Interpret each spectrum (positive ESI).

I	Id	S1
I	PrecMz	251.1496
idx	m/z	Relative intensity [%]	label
1	49.065	7
2	77.039	8	C6H5+
3	77.983	8
4	82.051	7
5	83.061	10	C4H7N2+
6	86.098	8
7	91.057	7
8	93.045	13	C5H5N2+
9	95.061	11	C5H7N2+
10	97.072	10
11	98.062	23
12	99.067	7
13	103.055	20	C8H7+
14	110.072	71
15	120.082	34
16	122.078	14
17	122.099	14
18	125.071	30	C6H9N2O+
19	136.048	7
20	136.077	18
21	139.083	7
22	146.059	7	C9H8NO+
23	164.985	7
24	166.136	11
25	167.118	46	C9H15N2O+
26	178.131	11
27	194.128	8	C10H16N3O+
28	195.112	100	C10H15N2O2+
$$$$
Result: Likely formula C12H18N4O2 ([M+H]+, ion C12H19N4O2+). RT 39 s.
Ranked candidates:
  48% Cyclo(histidyl-leucyl), CC(C)CC1NC(=O)C(Cc2cnc[nH]2)NC1=O as [M+H]+
  3% Histidinyl-Leucine, CC(C)CC(NC(=O)C(N)Cc1c[nH]cn1)C(=O)O as [M+H-H2O]+
  49% not listed

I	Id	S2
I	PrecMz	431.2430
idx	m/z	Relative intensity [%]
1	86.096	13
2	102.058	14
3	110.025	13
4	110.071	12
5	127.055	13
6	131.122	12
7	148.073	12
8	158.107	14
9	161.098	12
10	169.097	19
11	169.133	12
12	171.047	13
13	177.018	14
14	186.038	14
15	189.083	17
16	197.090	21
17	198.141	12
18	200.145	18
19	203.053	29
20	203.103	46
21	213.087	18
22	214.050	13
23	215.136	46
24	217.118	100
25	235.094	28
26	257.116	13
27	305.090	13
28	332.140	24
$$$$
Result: By mass alone: 127.055 C10H7+, 86.096 C5H12N+. No confident formula. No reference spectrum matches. RT 81 s.

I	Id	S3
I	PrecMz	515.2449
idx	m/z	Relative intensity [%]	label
1	110.067	14
2	116.072	28	C5H10NO2+
3	127.087	25	C6H11N2O+
4	133.062	15
5	153.044	14
6	162.060	14
7	186.124	39	C8H16N3O2+
8	188.071	18	C11H10NO2+
9	191.022	14
10	205.085	20	C12H13O3+
11	206.090	15
12	207.113	15	C11H15N2O2+
13	216.106	17
14	225.146	14
15	226.132	16	C14H16N3+
16	251.164	17	C15H23O3+
17	254.141	15
18	261.051	14
19	272.125	18
20	274.716	16
21	301.148	22
22	302.133	100	C12H20N3O6+
23	311.169	28
24	319.120	14	C6H19N6O9+
25	342.171	17
26	365.183	16	C17H25N4O5+
27	369.198	14	C13H29N4O8+
28	472.264	16
$$$$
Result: Likely formula C21H34N6O9 ([M+H]+, ion C21H35N6O9+). This scan alone may not settle the call. RT 150 s.
Ranked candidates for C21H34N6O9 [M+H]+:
  15% CC(C)C(NC(=O)C(N)CC(N)=O)C(=O)N1CCCC1C(=O)NCC(=O)NC(CCC(=O)O)C(=O)O (in silico)
  85% not listed

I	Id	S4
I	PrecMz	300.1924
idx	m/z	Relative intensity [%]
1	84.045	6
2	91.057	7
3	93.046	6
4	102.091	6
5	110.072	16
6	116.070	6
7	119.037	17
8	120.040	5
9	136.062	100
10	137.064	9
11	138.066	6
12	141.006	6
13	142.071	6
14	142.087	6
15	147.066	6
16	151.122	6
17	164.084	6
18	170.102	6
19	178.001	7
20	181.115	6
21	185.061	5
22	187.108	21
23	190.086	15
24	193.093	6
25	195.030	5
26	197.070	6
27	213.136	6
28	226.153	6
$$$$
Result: By mass alone: 116.070 C5H10NO2+, 84.045 C4H6NO+. Ranked ion formulas (unconfirmed): C14H26N3O4+ (score 0.09, explains 64%). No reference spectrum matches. RT 158 s.

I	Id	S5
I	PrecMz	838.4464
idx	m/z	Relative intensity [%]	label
1	155.081	10	C7H11N2O2+
2	211.143	8	C11H19N2O2+
3	213.121	8
4	217.138	6
5	244.125	10
6	245.132	9
7	263.143	7	C19H19O+
8	284.116	6	C19H14N3+
9	337.223	20
10	360.192	9
11	365.220	13
12	366.231	9	C14H32N5O6+
13	428.213	6
14	439.298	9
15	440.247	8
16	496.278	8
17	498.279	6
18	514.287	12
19	580.314	6
20	594.325	34
21	595.326	9
22	609.343	19
23	610.336	7
24	716.393	16
25	717.400	12
26	718.388	8
27	836.428	10
28	838.443	100	precursor
$$$$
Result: Likely formula C41H59N9O10 ([M+H]+, ion C41H60N9O10+). This scan alone may not settle the call. RT 231 s.
Ranked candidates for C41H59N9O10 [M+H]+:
  37% CCC(C)C(NC(=O)C1CCCN1C(=O)CNC(=O)C1CCCN1C(=O)C(Cc1ccccc1)NC(=O)C1CCCN1)C(=O)N1CCCC1C(=O)NC(CC(N)=O)C(=O)O
  3% CC(C)CC(NC(=O)C1CCCN1C(=O)CNC(=O)C1CCCN1C(=O)C(Cc1ccccc1)NC(=O)C1CCCN1)C(=O)N1CCCC1C(=O)NC(CC(N)=O)C(=O)O (in silico)
  60% not listed

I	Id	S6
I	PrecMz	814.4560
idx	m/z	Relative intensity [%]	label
1	147.078	19
2	169.132	12	C9H17N2O+
3	210.128	10	C15H16N+
4	229.158	11	C16H21O+
5	244.130	100
6	245.129	28	C14H17N2O2+
7	255.172	13
8	264.153	9
9	301.151	11
10	352.226	13
11	360.188	22
12	421.242	10
13	440.247	35
14	441.259	13
15	443.257	11
16	451.289	17
17	452.299	15
18	487.296	12
19	492.244	12
20	517.308	14
21	535.303	29
22	554.317	14
23	652.399	11
24	659.344	11
25	660.339	13
26	697.313	14
27	778.422	13
28	812.426	19
$$$$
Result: Likely formula C37H63N7O13 ([M+H]+, ion C37H64N7O13+). This scan alone may not settle the call. RT 232 s.

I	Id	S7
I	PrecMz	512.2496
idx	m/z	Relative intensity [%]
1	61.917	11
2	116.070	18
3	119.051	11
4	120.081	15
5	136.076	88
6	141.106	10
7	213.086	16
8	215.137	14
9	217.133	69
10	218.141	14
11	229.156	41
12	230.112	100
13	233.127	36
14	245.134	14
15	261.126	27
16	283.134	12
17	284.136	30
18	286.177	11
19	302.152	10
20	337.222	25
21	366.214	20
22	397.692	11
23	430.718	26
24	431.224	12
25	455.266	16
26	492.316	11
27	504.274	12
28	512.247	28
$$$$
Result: By mass alone: 136.076 C8H10NO+, 120.081 C8H10N+, 116.070 C5H10NO2+. Often a marker: 136.076 (tyrosine immonium); isomers are possible. No confident formula. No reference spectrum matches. RT 240 s.

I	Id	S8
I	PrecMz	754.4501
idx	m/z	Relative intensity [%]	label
1	169.135	8
2	183.144	4
3	195.111	6	C10H15N2O2+
4	197.128	22	C10H17N2O2+
5	198.135	5	C8H16N5O+
6	200.140	3
7	229.153	3
8	256.129	3
9	263.139	7	C14H19N2O3+
10	264.142	3
11	294.180	3
12	296.195	26	C15H26N3O3+
13	297.196	7
14	331.174	3
15	342.169	4
16	351.114	3
17	360.192	100
18	361.195	26
19	362.201	4
20	367.275	4	C24H35N2O+
21	368.276	3
22	395.263	23
23	396.263	4	C24H34N3O2+
24	397.253	3
25	447.195	3
26	492.319	11
27	621.313	3
28	754.453	22	precursor
$$$$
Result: Likely formula C39H59N7O8 ([M+H]+, ion C39H60N7O8+). Class: Polypeptides. RT 252 s.
Ranked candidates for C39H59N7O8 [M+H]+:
  19% CC(C)C(N)C(=O)N1CCCC1C(=O)NC(C(=O)NC(C(=O)N1CCCC1C(=O)N1CCCC1C(=O)NC(Cc1ccccc1)C(=O)O)C(C)C)C(C)C (in silico)
  3% CC(C)C(NC(=O)C1CCCN1)C(=O)NC(C(=O)NC(C(=O)N1CCCC1C(=O)N1CCCC1C(=O)NC(Cc1ccccc1)C(=O)O)C(C)C)C(C)C (in silico)
  78% not listed

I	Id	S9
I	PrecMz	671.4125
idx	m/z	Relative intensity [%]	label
1	120.083	9
2	126.055	8	C6H8NO2+
3	171.147	5
4	195.112	8	C10H15N2O2+
5	199.145	9	C10H19N2O2+
6	201.116	8
7	213.161	8	C16H21+
8	213.185	5	C13H25O2+
9	217.131	13
10	218.132	6
11	245.127	17	C14H17N2O2+
12	252.139	7	C17H18NO+
13	263.140	16	C14H19N2O3+
14	279.171	11
15	280.172	7
16	300.185	6	C9H26N5O6+
17	302.156	10
18	342.181	10	C19H24N3O3+
19	360.190	33
20	360.264	6	C21H34N3O2+
21	361.193	9
22	376.225	29
23	377.227	9
24	407.680	9
25	473.275	100	C25H37N4O5+
26	474.279	41
27	475.283	8
28	541.777	7
$$$$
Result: Tentatively CC(C)CC(NC(=O)C(Cc1ccccc1)NC(=O)C1CCCN1C(=O)C1CCCN1C(=O)C(NC(=O)C(N)C(C)C)C(C)C)C(=O)O or a related isomer (C35H54N6O7, [M+H]+). RT 260 s.
Ranked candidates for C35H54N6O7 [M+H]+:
  55% CC(C)CC(NC(=O)C(Cc1ccccc1)NC(=O)C1CCCN1C(=O)C1CCCN1C(=O)C(NC(=O)C(N)C(C)C)C(C)C)C(=O)O
  5% CCC(C)C(NC(=O)C(Cc1ccccc1)NC(=O)C1CCCN1C(=O)C1CCCN1C(=O)C(NC(=O)C(N)C(C)C)C(C)C)C(=O)O (in silico)
  40% not listed

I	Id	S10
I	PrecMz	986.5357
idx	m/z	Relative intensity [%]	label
1	229.157	20	C16H21O+
2	245.133	25
3	268.185	11
4	344.215	17
5	360.184	14
6	365.221	21
7	366.223	13
8	383.224	14
9	399.199	11
10	408.186	11
11	411.196	12
12	480.282	100
13	481.287	48
14	482.280	15
15	507.267	17
16	585.113	12	C30H21N2O11+
17	595.352	13
18	609.458	12
19	627.353	25
20	663.316	16
21	724.400	29
22	725.401	27
23	810.995	17
24	872.461	18
25	902.921	12
26	920.382	12
27	933.467	12
28	986.533	71	precursor
$$$$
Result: Best ion formula, uncertain: C51H72N9O11+. RT 261 s.
Ranked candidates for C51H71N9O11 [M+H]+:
  12% CCC(C)C(NC(=O)C1CCCN1C(=O)CNC(=O)C1CCCN1C(=O)C(Cc1ccccc1)NC(=O)C1CCCN1C(=O)C(Cc1ccc(O)cc1)NC(=O)C(N)C(C)C)C(=O)N1CCCC1C(=O)O
  88% not listed

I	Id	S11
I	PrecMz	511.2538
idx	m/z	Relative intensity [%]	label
1	104.110	6
2	117.064	6
3	130.065	16	C9H8N+
4	149.069	7
5	166.009	6
6	166.081	6	C4H12N3O4+
7	168.067	6
8	171.151	5
9	173.094	5
10	187.113	5
11	189.049	5	C6H9N2O5+
12	224.160	7	C8H22N3O4+
13	226.165	5
14	227.117	100	C14H15N2O+
15	228.121	13
16	255.113	46	C15H15N2O2+
17	256.116	6
18	257.122	5	C10H17N4O4+
19	260.955	7
20	262.022	6
21	282.828	6
22	283.107	18	C16H15N2O3+
23	283.153	5
24	314.160	5	C15H24NO6+
25	361.186	5	C18H25N4O4+
26	401.140	6
27	405.147	5
28	483.270	5
$$$$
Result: Likely formula C27H34N4O6 ([M+H]+, ion C27H35N4O6+). This scan alone may not settle the call. RT 279 s.

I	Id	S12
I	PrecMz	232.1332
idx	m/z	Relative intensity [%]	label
1	89.038	15	C7H5+
2	91.053	12	C7H7+
3	92.052	11
4	98.975	15
5	101.058	12	C5H9O2+
6	103.053	12	C8H7+
7	104.052	14
8	114.066	11
9	116.021	11
10	116.050	13	C8H6N+
11	120.047	27
12	122.910	14
13	129.068	11	C10H9+
14	130.065	51	C9H8N+
15	131.054	15
16	131.071	12
17	144.046	24
18	158.059	59	C10H8NO+
19	158.101	11
20	159.068	100
21	160.069	27
22	162.055	23	C9H8NO2+
23	172.077	92	C11H10NO+
24	174.050	13
25	176.077	17
26	186.090	93	C12H12NO+
27	205.016	11
28	232.133	24	precursor
$$$$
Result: Likely formula C14H17NO2 ([M+H]+, ion C14H18NO2+). RT 285 s.

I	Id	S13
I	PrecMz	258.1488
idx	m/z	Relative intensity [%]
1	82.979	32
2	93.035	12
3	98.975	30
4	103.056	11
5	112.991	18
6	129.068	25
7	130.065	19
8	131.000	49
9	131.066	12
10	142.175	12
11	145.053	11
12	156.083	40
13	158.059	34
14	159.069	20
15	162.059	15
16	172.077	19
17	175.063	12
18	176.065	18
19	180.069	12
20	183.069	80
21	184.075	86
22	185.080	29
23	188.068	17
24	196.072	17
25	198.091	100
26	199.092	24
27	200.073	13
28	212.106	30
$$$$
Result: Neutral losses: C2H6O to 212.106. Ranked ion formulas (unconfirmed): C16H20NO2+ (score 0.74, explains 39%). The first would be C16H19NO2 as [M+H]+. Assuming C16H20NO2+: peaks explained: 212.106 C14H14NO+, 198.091 C13H12NO+, 184.075 C12H10NO+, 158.059 C10H8NO+, 130.065 C9H8N+. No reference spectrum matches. RT 321 s.

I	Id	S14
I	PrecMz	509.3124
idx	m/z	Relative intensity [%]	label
1	109.035	8
2	131.004	8
3	134.179	6
4	149.023	7
5	167.033	10
6	167.072	10
7	221.043	8
8	233.100	7
9	236.884	10
10	244.173	7
11	258.984	8
12	264.141	7
13	265.124	8
14	266.151	100
15	311.987	7
16	313.108	7
17	313.974	7
18	325.042	7
19	335.148	7
20	341.900	9
21	359.243	10	C23H32N2Na+
22	415.027	7
23	420.019	9
24	426.879	7
25	442.997	7
26	455.091	7
27	465.275	7	C31H38NaO2+
28	467.193	8
$$$$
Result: Best ion formula, uncertain: C32H42N2NaO2+. This scan alone may not settle the call. RT 328 s.

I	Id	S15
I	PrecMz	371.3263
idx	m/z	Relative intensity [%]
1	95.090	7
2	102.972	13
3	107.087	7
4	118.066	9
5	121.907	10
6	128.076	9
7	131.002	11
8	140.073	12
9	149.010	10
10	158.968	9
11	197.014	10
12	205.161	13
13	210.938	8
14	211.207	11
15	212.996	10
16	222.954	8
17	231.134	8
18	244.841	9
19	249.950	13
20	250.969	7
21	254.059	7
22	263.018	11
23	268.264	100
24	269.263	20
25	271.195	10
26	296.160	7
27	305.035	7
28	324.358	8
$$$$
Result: Best ion formula, uncertain: C21H43N2O3+. RT 365 s.

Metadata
Species: Achromobacter xylosoxidans
Acquired on: maXis
Study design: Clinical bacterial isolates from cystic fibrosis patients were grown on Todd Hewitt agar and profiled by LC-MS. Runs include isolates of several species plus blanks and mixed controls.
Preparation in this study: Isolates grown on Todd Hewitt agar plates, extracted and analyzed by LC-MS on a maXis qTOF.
Sample: material: clinical isolate from cystic fibrosis patient; medium: Todd Hewitt agar
Data set: CF Strains Todd Hewitt Agar
Tags: Cystic fibrosis, bacterial isolates
